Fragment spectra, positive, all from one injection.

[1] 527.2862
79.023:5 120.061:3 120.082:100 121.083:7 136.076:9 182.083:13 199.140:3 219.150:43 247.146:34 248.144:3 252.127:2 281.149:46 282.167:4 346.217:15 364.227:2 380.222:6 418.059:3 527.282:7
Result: [M+H]+ of C28H38N4O6; a weak lead is Bilaid B, CC(C)C(NC(=O)C(N)Cc1ccccc1)C(=O)NC(C(=O)NC(Cc1ccc(O)cc1)C(=O)O)C(C)C or something close to it. Estimated probability 0.61. RT = 2.5 min.
Chance of each structure for C28H38N4O6 [M+H]+: 0.61 Bilaid B, CC(C)C(NC(=O)C(N)Cc1ccccc1)C(=O)NC(C(=O)NC(Cc1ccc(O)cc1)C(=O)O)C(C)C; 0.39 none of these
Peak assignments: 120.082 = C8H10N+; 136.076 = C8H10NO+; 182.083 = C9H12NO3+; 219.150 = C13H19N2O+; 281.149 = C14H21N2O4+; 346.217 = C24H28NO+ (C4H11N3O5 lost); 527.282 = precursor

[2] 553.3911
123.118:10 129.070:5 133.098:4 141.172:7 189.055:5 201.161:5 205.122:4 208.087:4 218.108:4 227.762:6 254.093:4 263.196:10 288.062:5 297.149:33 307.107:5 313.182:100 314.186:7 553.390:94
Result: Ion formula probably C30H58NaO5S+. A better scan would help confirm this. Estimated probability 0.66. RT = 5.8 min.
Chance of each structure for C30H58O5S [M+Na]+: 0.24 Didodecyl 3,3'-sulphinylbispropionate, CCCCCCCCCCCCOC(=O)CC[S+]([O-])CCC(=O)OCCCCCCCCCCCC; 0.76 none of these
Peak assignments: 123.118 = C9H15+; 129.070 = C10H9+; 263.196 = C15H28NaO2+; 553.390 = precursor

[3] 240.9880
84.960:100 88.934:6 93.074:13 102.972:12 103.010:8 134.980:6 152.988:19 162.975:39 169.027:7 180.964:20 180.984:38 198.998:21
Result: Likely inorganic or metal-containing ion. Estimated probability 0.80. RT = 8.0 min

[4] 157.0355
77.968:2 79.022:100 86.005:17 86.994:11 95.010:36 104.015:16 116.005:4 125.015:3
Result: Ion formula probably C4H13O2S2+. A better scan would help confirm this. Estimated probability 0.88. RT = 7.9 min.
Peak assignments: 79.022 = C2H7OS+ (C2H6OS lost)

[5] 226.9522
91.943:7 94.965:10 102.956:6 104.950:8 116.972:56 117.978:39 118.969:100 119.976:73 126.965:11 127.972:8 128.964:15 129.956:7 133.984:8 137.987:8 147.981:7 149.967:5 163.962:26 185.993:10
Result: Likely inorganic or metal-containing ion. Estimated probability 0.80. RT = 7.8 min

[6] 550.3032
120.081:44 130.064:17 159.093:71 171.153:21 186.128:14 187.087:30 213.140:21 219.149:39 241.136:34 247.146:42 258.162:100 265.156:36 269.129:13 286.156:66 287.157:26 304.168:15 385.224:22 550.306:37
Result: [M+H]+ of C30H39N5O5; a weak lead is Psegynamide A, CC(C)C(NC(=O)C(N)Cc1c[nH]c2ccccc12)C(=O)NC(C(=O)NC(Cc1ccccc1)C(=O)O)C(C)C or something close to it. Class: Polypeptides. Estimated probability 0.51. RT = 2.8 min.
Chance of each structure for C30H39N5O5 [M+H]+: 0.51 Psegynamide A, CC(C)C(NC(=O)C(N)Cc1c[nH]c2ccccc12)C(=O)NC(C(=O)NC(Cc1ccccc1)C(=O)O)C(C)C; 0.03 CC(C)C(N)C(=O)NC(Cc1c[nH]c2ccccc12)C(=O)NC(C(=O)NC(Cc1ccccc1)C(=O)O)C(C)C (in silico); 0.46 none of these
Peak assignments: 120.081 = C8H10N+; 130.064 = C9H8N+; 159.093 = C10H11N2+; 186.128 = C13H16N+; 187.087 = C11H11N2O+; 213.140 = C14H17N2+; 219.149 = C13H19N2O+; 241.136 = C15H17N2O+; 258.162 = C15H20N3O+; 265.156 = C14H21N2O3+; 269.129 = C16H17N2O2+; 287.157 = C20H19N2+; 550.306 = precursor

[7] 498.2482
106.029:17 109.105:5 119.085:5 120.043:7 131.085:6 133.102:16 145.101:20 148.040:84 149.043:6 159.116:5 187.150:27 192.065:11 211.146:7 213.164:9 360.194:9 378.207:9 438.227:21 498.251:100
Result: Ion C28H36NO7+, likely [M+H]+ of C28H35NO7; structure open. Estimated probability 0.79. RT = 3.3 min.
Chance of each structure for C28H35NO7 [M+H]+: 0.30 CC(=O)OCC1(C)C(C)CCC2(C)C1CC(O)C1(C)Oc3cc(-c4cccnc4)oc(=O)c3C(O)C21; 0.11 CC1(C)OCC2(C)C(CCC3(C)C2CC(O)C2(C)Oc4cc(-c5cccnc5)oc(=O)c4C(O)C32)O1; 0.08 CCCC(=O)OC1CC2C(C)C(O)CCC2(C)C2C(O)c3c(cc(-c4cccnc4)oc3=O)OC12C; 0.51 none of these
Peak assignments: 106.029 = C6H4NO+; 119.085 = C9H11+; 120.043 = C7H6NO+; 131.085 = C10H11+; 133.102 = C10H13+; 145.101 = C11H13+; 148.040 = C8H6NO2+; 159.116 = C12H15+; 187.150 = C14H19+; 192.065 = C10H10NO3+; 211.146 = C16H19+; 213.164 = C16H21+; 360.194 = C24H26NO2+ (C4H10O5 lost); 378.207 = C24H28NO3+ (C4H8O4 lost); 438.227 = C26H32NO5+ (C2H4O2 lost); 498.251 = precursor

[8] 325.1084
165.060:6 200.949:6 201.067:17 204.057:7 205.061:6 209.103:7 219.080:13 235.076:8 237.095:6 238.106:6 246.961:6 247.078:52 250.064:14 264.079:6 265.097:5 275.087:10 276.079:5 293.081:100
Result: Ion formula probably C19H17O5+. Estimated probability 0.54. RT = 2.6 min.
Peak assignments: 219.080 = C16H11O+ (C3H6O4 lost); 235.076 = C16H11O2+ (C3H6O3 lost); 247.078 = C17H11O2+ (C2H6O3 lost); 293.081 = C18H13O4+ (CH4O lost)

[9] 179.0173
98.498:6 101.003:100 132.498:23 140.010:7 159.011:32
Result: Ion formula probably C4H12NaO2S2+. A better scan would help confirm this. Estimated probability 0.68. RT = 0.8 min.
Peak assignments: 101.003 = C2H6NaOS+ (C2H6OS lost)

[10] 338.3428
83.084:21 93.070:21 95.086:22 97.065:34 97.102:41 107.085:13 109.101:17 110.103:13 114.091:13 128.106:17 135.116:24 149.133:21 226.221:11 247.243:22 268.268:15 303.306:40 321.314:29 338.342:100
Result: A weak lead: FA 22:1 amide, C22H43NO, [M+H]+. Estimated probability 0.62. RT = 5.3 min.
Peak assignments: 83.084 = C6H11+; 93.070 = C7H9+; 95.086 = C7H11+; 97.065 = C6H9O+; 97.102 = C7H13+; 107.085 = C8H11+; 109.101 = C8H13+; 114.091 = C6H12NO+; 128.106 = C7H14NO+; 135.116 = C10H15+; 149.133 = C11H17+ (C11H27NO lost); 303.306 = C22H39+ (H2O + NH3 lost); 321.314 = C22H41O+ (NH3 lost); 338.342 = precursor

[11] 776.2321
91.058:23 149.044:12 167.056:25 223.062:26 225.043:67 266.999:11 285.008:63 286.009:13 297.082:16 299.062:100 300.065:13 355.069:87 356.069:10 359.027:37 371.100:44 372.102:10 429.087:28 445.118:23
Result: Likely siloxane background ion. A better scan would help confirm this. Estimated probability 0.91. RT = 5.7 min

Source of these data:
Mass spectrometer: Maxis II HD Bruker q-TOF
Preparation in this study: Pooled pure compounds per plate column, analysed by LC-ESI-MS/MS on a Maxis II HD Bruker q-TOF in positive mode with one LC method.
Study design: A spectral library of natural product standards from the NIH NGC collection, analysed by untargeted LC-MS/MS in positive ionization mode. Each run is a pooled well of pure compounds from a 96-well plate, so there are no experimental groups to compare.
Sample metadata: run type: standard; material: 4-[(E)-3-methoxyprop-1-enyl]benzene-1,2-diol
Project: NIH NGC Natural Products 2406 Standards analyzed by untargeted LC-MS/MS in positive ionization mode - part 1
